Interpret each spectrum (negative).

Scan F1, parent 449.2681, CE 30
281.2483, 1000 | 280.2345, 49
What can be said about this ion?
Ion C22H42O7P-, likely [M-H]- of C22H43O7P; structure open. A better scan would help confirm this. Elutes at 512 s.
Chance of each structure for C22H43O7P [M-H]-: CCCCCCCCC=CCCCCCCCC(=O)OCC(O)COP(=O)(O)OC: 0.43; CCCCCCCCC=CCCCCCCCC(=O)OC(CO)COP(=O)(O)OC: 0.15; (2-methoxy-3-phosphonooxypropyl) (Z)-octadec-9-enoate, CCCCCCCCC=CCCCCCCCC(=O)OCC(COP(=O)(O)O)OC: 0.04; other: 0.38
Peaks: 281.2483 C18H33O2-

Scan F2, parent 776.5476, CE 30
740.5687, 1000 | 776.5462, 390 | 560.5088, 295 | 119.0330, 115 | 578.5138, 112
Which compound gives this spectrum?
Likely the lipid HexCer 36:2;O3 (C42H79NO9, [M+Cl]-). Elutes at 513 s.
Peaks: 776.5462 precursor; 740.5687 C42H78NO9- loss of HCl; 578.5138 C36H68NO4-; 560.5088 C38H69Cl-•

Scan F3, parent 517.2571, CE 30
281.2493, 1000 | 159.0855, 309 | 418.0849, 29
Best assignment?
Ion C23H43NaO9P-, likely [M-H+HCOONa]- of C22H43O7P; structure open. Another ion of the same compound would help confirm this. Elutes at 514 s.
Peaks: 281.2493 C18H33O2-

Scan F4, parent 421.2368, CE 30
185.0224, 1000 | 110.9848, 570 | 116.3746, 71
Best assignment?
Ion C20H38O7P-, likely [M-H]- of C20H39O7P; structure open. Elutes at 516 s.
Chance of each structure for C20H39O7P [M-H]-: CCCCCCC=CCCCCCCCC(=O)OCC(O)COP(=O)(O)OC (in silico): 0.14; other: 0.86
Peaks: 185.0224 C4H10O6P-; 110.9848 CH4O4P-

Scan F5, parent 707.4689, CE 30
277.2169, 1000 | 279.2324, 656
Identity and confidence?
Ion C40H68O8P-, likely [M-H]- of C40H69O8P; structure open. Elutes at 519 s.
Chance of each structure for C40H69O8P [M-H]-: CCCCCC=CCC=CCC=CCCCCC(=O)OCC(COP(=O)(O)OC)OC(=O)CCCCCCCC=CCC=CCCCCC (in silico): 0.16; other: 0.84
Peaks: 279.2324 C18H31O2-; 277.2169 C18H29O2-

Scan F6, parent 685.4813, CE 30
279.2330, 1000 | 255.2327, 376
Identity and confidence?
Ion C38H70O8P-, likely [M-H]- of C38H71O8P; structure open. Likely class: Glycerophospholipids. Elutes at 522 s.
Chance of each structure for C38H71O8P [M-H]-: CCCCCC=CCC=CCCCCCCCC(=O)OC(COC(=O)CCCCCCCCCCCCCCC)COP(=O)(O)OC: 0.30; CCCCCC=CCC=CCCCCCCCC(=O)OCC(COP(=O)(O)OC)OC(=O)CCCCCCCCCCCCCCC (in silico): 0.04; other: 0.66
Peaks: 279.2330 C18H31O2-; 255.2327 C16H31O2-

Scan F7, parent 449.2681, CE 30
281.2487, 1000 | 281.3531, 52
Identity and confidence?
Tentatively CCCCCCCCC=CCCCCCCCC(=O)OCC(O)COP(=O)(O)OC or a related isomer (C22H43O7P, [M-H]-). Likely class: Glycerophospholipids. Elutes at 522 s.
Chance of each structure for C22H43O7P [M-H]-: CCCCCCCCC=CCCCCCCCC(=O)OCC(O)COP(=O)(O)OC: 0.34; CCCCCCCCC=CCCCCCCCC(=O)OC(CO)COP(=O)(O)OC: 0.19; (2-methoxy-3-phosphonooxypropyl) (Z)-octadec-9-enoate, CCCCCCCCC=CCCCCCCCC(=O)OCC(COP(=O)(O)O)OC: 0.04; other: 0.43
Peaks: 281.2487 C18H33O2-

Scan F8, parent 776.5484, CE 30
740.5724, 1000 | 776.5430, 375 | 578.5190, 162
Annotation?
Ion formula probably C42H79ClNO9-. Another ion of the same compound would help confirm this. Elutes at 523 s.

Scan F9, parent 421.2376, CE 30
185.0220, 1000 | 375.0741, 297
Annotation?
Ion C20H38O7P-, likely [M-H]- of C20H39O7P; structure open. Likely class: Glycerophospholipids. A better scan would help confirm this. Elutes at 527 s.
Chance of each structure for C20H39O7P [M-H]-: CCCCCCC=CCCCCCCCC(=O)OCC(O)COP(=O)(O)OC (in silico): 0.12; other: 0.88
Peaks: 185.0220 C4H10O6P-

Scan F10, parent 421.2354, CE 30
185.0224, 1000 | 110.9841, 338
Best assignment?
Ion C20H38O7P-, likely [M-H]- of C20H39O7P; structure open. Likely class: Glycerophospholipids. Elutes at 527 s.
Chance of each structure for C20H39O7P [M-H]-: CCCCCCC=CCCCCCCCC(=O)OCC(O)COP(=O)(O)OC (in silico): 0.14; other: 0.86
Peaks: 185.0224 C4H10O6P-

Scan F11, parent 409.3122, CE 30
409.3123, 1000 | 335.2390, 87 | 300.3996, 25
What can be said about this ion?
Ion C28H41O2-, likely [M-H]- of C28H42O2; structure open. A better scan would help confirm this. Elutes at 529 s.
Peaks: 409.3123 precursor; 335.2390 C24H31O- loss of C4H10O

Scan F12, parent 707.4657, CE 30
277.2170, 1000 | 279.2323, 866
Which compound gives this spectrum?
Ion C40H68O8P-, likely [M-H]- of C40H69O8P; structure open. Elutes at 530 s.
Chance of each structure for C40H69O8P [M-H]-: CCCCCC=CCC=CCC=CCCCCC(=O)OCC(COP(=O)(O)OC)OC(=O)CCCCCCCC=CCC=CCCCCC (in silico): 0.16; other: 0.84
Peaks: 279.2323 C18H31O2-; 277.2170 C18H29O2-

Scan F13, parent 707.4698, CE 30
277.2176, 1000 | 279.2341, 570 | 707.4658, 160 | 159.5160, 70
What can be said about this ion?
Ion C40H68O8P-, likely [M-H]- of C40H69O8P; structure open. Likely class: Glycerophospholipids. Elutes at 530 s.
Chance of each structure for C40H69O8P [M-H]-: CCCCCC=CCC=CCC=CCCCCC(=O)OCC(COP(=O)(O)OC)OC(=O)CCCCCCCC=CCC=CCCCCC (in silico): 0.16; other: 0.84
Peaks: 707.4658 precursor; 277.2176 C18H29O2-

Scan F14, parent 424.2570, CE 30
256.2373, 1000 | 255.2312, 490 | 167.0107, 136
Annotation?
Ion formula probably C20H40O7P-. What was isolated is the M+1 isotope of that ion. Elutes at 530 s.

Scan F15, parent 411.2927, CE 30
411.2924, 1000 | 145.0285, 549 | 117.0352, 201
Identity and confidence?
Ion C27H39O3-, likely [M-H]- of C27H40O3; structure open. Likely class: Cinnamic acids and derivatives. A better scan would help confirm this. Elutes at 531 s.
Chance of each structure for C27H40O3 [M-H]-: CC(C)CCCC(C)C1CCC2C(OC(=O)C=Cc3cccc(O)c3)CCCC12C: 0.13; CC(C)CCCC(C)C1CCC2C(OC(=O)C=Cc3ccc(O)cc3)CCCC12C: 0.06; CC(C)CCCC(C)C1CCC2C(OC(=O)C=Cc3ccccc3O)CCCC12C: 0.05; other: 0.76
Peaks: 411.2924 precursor; 145.0285 C9H5O2-; 117.0352 C8H5O-

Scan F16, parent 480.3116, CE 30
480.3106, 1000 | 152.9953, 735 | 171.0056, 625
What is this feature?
Tentatively GP-NAE 18:0, CCCCCCCCCCCCCCCCCC(=O)NCCOP(=O)(O)OCC(O)CO or a related isomer (C23H48NO7P, [M-H]-). Elutes at 531 s.
Chance of each structure for C23H48NO7P [M-H]-: GP-NAE 18:0, CCCCCCCCCCCCCCCCCC(=O)NCCOP(=O)(O)OCC(O)CO: 0.48; CCCCCCCCCCCCCCCCCC(=O)C(CN)OP(=O)(O)OCC(O)CO: 0.05; other: 0.47
Peaks: 480.3106 precursor; 171.0056 C3H8O6P-; 152.9953 C3H6O5P-

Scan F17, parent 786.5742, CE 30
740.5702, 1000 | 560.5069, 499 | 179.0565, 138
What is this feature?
Composition C43H80NO11-; not identified further. Likely class: Sphingolipids. Elutes at 533 s.
Peaks: 740.5702 C42H78NO9- loss of CH2O2; 179.0565 C6H11O6-

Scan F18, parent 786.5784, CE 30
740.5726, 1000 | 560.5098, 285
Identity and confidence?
Ion formula probably C43H80NO11-. Another ion of the same compound would help confirm this. Elutes at 533 s.

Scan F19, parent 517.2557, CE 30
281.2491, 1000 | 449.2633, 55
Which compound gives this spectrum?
Ion C23H43NaO9P-, likely [M-H+HCOONa]- of C22H43O7P; structure open. Another ion of the same compound would help confirm this. Elutes at 535 s.
Peaks: 281.2491 C18H33O2-

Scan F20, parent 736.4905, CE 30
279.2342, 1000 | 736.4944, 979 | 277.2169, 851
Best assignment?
Composition C41H71NO8P-; not identified further. Elutes at 536 s.

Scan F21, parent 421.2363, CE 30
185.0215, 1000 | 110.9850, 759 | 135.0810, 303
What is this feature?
Ion C20H38O7P-, likely [M-H]- of C20H39O7P; structure open. A better scan would help confirm this. Elutes at 537 s.
Chance of each structure for C20H39O7P [M-H]-: CCCCCCC=CCCCCCCCC(=O)OCC(O)COP(=O)(O)OC (in silico): 0.14; other: 0.86
Peaks: 185.0215 C4H10O6P-; 135.0810 C9H11O-; 110.9850 CH4O4P-

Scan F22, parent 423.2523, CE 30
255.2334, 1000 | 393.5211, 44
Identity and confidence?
Ion C20H40O7P-, likely [M-H]- of C20H41O7P; structure open. Likely class: Glycerophospholipids. A better scan would help confirm this. Elutes at 539 s.
Chance of each structure for C20H41O7P [M-H]-: CCCCCCCCCCCCCCCC(=O)OCC(O)COP(=O)(O)OC: 0.37; CCCCCCCCCCCCCCCC(=O)OC(CO)COP(=O)(O)OC (in silico): 0.03; other: 0.60
Peaks: 255.2334 C16H31O2-

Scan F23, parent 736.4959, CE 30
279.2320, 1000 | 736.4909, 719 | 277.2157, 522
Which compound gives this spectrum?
Ion C41H71NO8P-, likely [M-H]- of C41H72NO8P; structure open. Likely class: Glycerophospholipids. Elutes at 540 s.
Peaks: 736.4909 precursor; 279.2320 C18H31O2-

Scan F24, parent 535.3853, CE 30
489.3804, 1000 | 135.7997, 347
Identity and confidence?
Ion formula probably C28H55O9-. A better scan would help confirm this. Elutes at 540 s.
Peaks: 489.3804 C27H53O7- loss of CH2O2

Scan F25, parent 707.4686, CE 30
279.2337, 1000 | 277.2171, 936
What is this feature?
Ion C40H68O8P-, likely [M-H]- of C40H69O8P; structure open. Elutes at 540 s.
Chance of each structure for C40H69O8P [M-H]-: CCCCCC=CCC=CCC=CCCCCC(=O)OCC(COP(=O)(O)OC)OC(=O)CCCCCCCC=CCC=CCCCCC (in silico): 0.16; other: 0.84
Peaks: 279.2337 C18H31O2-; 277.2171 C18H29O2-

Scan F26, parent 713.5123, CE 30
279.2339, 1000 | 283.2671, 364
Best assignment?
Composition C40H74O8P-; not identified further. Elutes at 541 s.

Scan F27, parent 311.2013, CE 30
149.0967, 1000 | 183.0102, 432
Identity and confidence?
Ion C21H27O2-, likely [M-H]- of C21H28O2; structure open. Elutes at 543 s.
Chance of each structure for C21H28O2 [M-H]-: 2-[(3,5-diethyl-2-hydroxyphenyl)methyl]-4,6-diethylphenol, CCc1cc(CC)c(O)c(Cc2cc(CC)cc(CC)c2O)c1: 0.10; Cc1cc(Cc2cc(C)c(C(C)C)cc2O)c(O)cc1C(C)C: 0.07; 2-tert-butyl-6-[(3-tert-butyl-2-hydroxyphenyl)methyl]phenol, CC(C)(C)c1cccc(Cc2cccc(C(C)(C)C)c2O)c1O: 0.06; 4-tert-butyl-2-[(5-tert-butyl-2-hydroxyphenyl)methyl]phenol, CC(C)(C)c1ccc(O)c(Cc2cc(C(C)(C)C)ccc2O)c1: 0.06; other: 0.71
Peaks: 149.0967 C10H13O-

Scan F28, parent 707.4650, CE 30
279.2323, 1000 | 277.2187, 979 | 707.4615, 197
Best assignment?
Ion C40H68O8P-, likely [M-H]- of C40H69O8P; structure open. Likely class: Glycerophospholipids. Elutes at 544 s.
Chance of each structure for C40H69O8P [M-H]-: CCCCCC=CCC=CCC=CCCCCC(=O)OCC(COP(=O)(O)OC)OC(=O)CCCCCCCC=CCC=CCCCCC (in silico): 0.16; other: 0.84
Peaks: 707.4615 precursor; 279.2323 C18H31O2-

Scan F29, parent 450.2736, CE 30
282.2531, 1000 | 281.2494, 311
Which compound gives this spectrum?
Composition C22H42O7P-; not identified further. What was isolated is the M+1 isotope of that ion. Elutes at 545 s.

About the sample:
Organism or sample type: Ipomoea batatas
MS platform: Shimadzu LCMS-9030
Study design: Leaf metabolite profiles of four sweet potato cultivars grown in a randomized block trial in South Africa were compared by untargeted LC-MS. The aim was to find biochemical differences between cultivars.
Run details: method: reversed-phase C18, negative mode, Shimadzu LCMS-9030 qTOF; strain: Blesbok; material: leaves; extract: 80% methanol
Study: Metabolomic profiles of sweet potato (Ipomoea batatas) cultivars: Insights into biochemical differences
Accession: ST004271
